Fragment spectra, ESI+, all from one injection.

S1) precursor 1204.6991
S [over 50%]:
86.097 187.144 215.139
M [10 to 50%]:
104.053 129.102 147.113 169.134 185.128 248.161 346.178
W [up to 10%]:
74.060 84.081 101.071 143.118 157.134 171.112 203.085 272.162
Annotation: By mass alone: 169.134 C9H17N2O+, 147.113 C6H15N2O2+, 129.102 C6H13N2O+, 101.071 C4H9N2O+, 86.097 C5H12N+, 84.081 C5H10N+, 74.060 C3H8NO+. Possible markers: 86.097 (leucine or isoleucine immonium). RT 202 s.

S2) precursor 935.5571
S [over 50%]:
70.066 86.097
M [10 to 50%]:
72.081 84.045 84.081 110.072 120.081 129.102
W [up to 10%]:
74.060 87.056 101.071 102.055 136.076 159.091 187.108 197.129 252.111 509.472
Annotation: By mass alone: 159.091 C10H11N2+, 136.076 C8H10NO+, 120.081 C8H10N+, 102.055 C4H8NO2+, 86.097 C5H12N+, 84.081 C5H10N+, 84.045 C4H6NO+, 72.081 C4H10N+, 70.066 C4H8N+. Possible markers: 120.081 (phenylalanine immonium), 86.097 (leucine or isoleucine immonium), 84.081 (lysine or pipecolate immonium). RT 228 s.

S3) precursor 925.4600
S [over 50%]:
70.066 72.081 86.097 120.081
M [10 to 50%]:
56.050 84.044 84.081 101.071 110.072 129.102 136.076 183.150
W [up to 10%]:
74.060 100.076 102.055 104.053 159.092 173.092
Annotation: By mass alone: 173.092 C7H13N2O3+, 159.092 C10H11N2+, 129.102 C6H13N2O+, 120.081 C8H10N+, 102.055 C4H8NO2+, 101.071 C4H9N2O+, 100.076 C5H10NO+, 86.097 C5H12N+, 84.081 C5H10N+, 84.044 C4H6NO+, 74.060 C3H8NO+, 72.081 C4H10N+, 70.066 C4H8N+, 56.050 C3H6N+. Possible markers: 120.081 (phenylalanine immonium), 86.097 (leucine or isoleucine immonium), 84.081 (lysine or pipecolate immonium). RT 242 s.

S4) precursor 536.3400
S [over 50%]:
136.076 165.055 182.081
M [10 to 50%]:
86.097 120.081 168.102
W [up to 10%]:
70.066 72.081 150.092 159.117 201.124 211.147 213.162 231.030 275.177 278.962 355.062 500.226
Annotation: Ion formula probably C33H46NO5+. Another ion of the same compound would help confirm this. Estimated probability 0.61. RT 267 s.
Peak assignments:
70.066: C4H8N+
72.081: C4H10N+
86.097: C5H12N+
120.081: C8H10N+
136.076: C8H10NO+
150.092: C9H12NO+
159.117: C12H15+
165.055: C9H9O3+
168.102: C9H14NO2+
182.081: C9H12NO3+
231.030: C12H7O5+

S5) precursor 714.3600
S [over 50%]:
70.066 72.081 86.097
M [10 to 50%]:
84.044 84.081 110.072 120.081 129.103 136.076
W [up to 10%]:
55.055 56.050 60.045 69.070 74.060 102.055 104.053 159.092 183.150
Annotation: By mass alone: 159.092 C10H11N2+, 136.076 C8H10NO+, 129.103 C6H13N2O+, 120.081 C8H10N+, 102.055 C4H8NO2+, 86.097 C5H12N+, 84.081 C5H10N+, 84.044 C4H6NO+, 74.060 C3H8NO+, 72.081 C4H10N+, 70.066 C4H8N+, 56.050 C3H6N+, 55.055 C4H7+. Possible markers: 136.076 (tyrosine immonium), 120.081 (phenylalanine immonium), 86.097 (leucine or isoleucine immonium). RT 287 s.

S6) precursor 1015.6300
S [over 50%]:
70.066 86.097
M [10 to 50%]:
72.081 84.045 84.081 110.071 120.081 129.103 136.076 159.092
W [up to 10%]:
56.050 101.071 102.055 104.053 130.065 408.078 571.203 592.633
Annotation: By mass alone: 159.092 C10H11N2+, 129.103 C6H13N2O+, 120.081 C8H10N+, 110.071 C5H8N3+, 102.055 C4H8NO2+, 101.071 C4H9N2O+, 86.097 C5H12N+, 84.081 C5H10N+, 84.045 C4H6NO+, 72.081 C4H10N+, 70.066 C4H8N+, 56.050 C3H6N+. Possible markers: 159.092 (tryptophan immonium), 120.081 (phenylalanine immonium), 86.097 (leucine or isoleucine immonium). RT 295 s.

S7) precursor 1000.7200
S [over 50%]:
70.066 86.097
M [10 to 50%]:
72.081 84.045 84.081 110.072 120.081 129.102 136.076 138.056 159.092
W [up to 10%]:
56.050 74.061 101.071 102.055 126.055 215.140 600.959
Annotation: By mass alone: 159.092 C10H11N2+, 138.056 C7H8NO2+, 136.076 C8H10NO+, 120.081 C8H10N+, 102.055 C4H8NO2+, 101.071 C4H9N2O+, 86.097 C5H12N+, 84.081 C5H10N+, 84.045 C4H6NO+, 74.061 C3H8NO+, 72.081 C4H10N+, 70.066 C4H8N+, 56.050 C3H6N+. Possible markers: 136.076 (tyrosine immonium), 120.081 (phenylalanine immonium), 86.097 (leucine or isoleucine immonium). RT 306 s.

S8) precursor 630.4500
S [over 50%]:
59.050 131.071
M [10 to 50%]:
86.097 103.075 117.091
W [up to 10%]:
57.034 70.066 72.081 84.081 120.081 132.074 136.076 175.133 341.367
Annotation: Formula candidates: C34H65NO7P+, score 0.53. If right, neutral C34H64NO7P, [M+H]+. If C34H65NO7P+: main product ions: 175.133 C9H19O3+, 131.071 C6H11O3+, 120.081 C8H10N+, 117.091 C6H13O2+, 103.075 C5H11O2+, 86.097 C5H12N+, 72.081 C4H10N+, 70.066 C4H8N+, 59.050 C3H7O+. RT 312 s.

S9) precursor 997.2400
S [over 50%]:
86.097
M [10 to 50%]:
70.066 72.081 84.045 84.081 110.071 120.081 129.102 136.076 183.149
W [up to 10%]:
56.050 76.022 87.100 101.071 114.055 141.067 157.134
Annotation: By mass alone: 120.081 C8H10N+, 110.071 C5H8N3+, 101.071 C4H9N2O+, 86.097 C5H12N+, 84.081 C5H10N+, 84.045 C4H6NO+, 72.081 C4H10N+, 70.066 C4H8N+. Possible markers: 120.081 (phenylalanine immonium), 110.071 (histidine immonium), 86.097 (leucine or isoleucine immonium). RT 328 s.

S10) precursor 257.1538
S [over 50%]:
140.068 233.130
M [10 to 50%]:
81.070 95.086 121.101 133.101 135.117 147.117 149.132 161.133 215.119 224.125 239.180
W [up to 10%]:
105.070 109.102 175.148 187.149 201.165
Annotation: Ion formula probably C17H21O2+. RT 347 s.

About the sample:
Sample origin: Mus musculus
MS platform: Q Exactive
Sample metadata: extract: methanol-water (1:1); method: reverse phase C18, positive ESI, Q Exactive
Study: ABX 3D Mouse Plates 1-16
